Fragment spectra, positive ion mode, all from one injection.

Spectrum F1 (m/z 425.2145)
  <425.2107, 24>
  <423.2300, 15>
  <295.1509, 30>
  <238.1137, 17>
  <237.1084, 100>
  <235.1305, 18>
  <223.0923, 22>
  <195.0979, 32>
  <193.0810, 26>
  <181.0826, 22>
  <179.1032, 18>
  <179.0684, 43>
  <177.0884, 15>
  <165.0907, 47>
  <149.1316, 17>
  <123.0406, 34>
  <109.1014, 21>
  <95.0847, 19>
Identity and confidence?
Likely formula C20H34O8 ([M+Na]+, ion C20H34NaO8+). This scan alone may not settle the call. tR 9.5 min.

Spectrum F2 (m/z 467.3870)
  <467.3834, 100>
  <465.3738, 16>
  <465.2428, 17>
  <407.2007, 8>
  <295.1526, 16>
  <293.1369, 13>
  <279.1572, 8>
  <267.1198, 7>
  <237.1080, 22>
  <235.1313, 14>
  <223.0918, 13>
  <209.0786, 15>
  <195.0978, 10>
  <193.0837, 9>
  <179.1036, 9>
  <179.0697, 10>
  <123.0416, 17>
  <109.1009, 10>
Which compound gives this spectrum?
By mass alone: 109.1009 C8H13+. tR 9.4 min.

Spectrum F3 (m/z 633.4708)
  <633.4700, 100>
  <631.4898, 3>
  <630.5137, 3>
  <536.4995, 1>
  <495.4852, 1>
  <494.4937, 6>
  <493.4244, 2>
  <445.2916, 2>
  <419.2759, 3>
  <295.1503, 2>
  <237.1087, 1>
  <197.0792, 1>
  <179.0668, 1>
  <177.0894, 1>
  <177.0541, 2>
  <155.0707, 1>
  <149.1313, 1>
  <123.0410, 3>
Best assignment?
By mass alone: 155.0707 C8H11O3+. tR 9.4 min.

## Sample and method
Organism: Ceratotherium simum simum
Instrument: maXis
Preparation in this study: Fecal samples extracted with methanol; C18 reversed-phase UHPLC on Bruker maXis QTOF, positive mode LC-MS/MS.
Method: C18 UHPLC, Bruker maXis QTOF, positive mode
Material: feces
Extract: methanol
Title: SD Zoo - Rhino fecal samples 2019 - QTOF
Keywords: rhino, transition, fecal metabolome
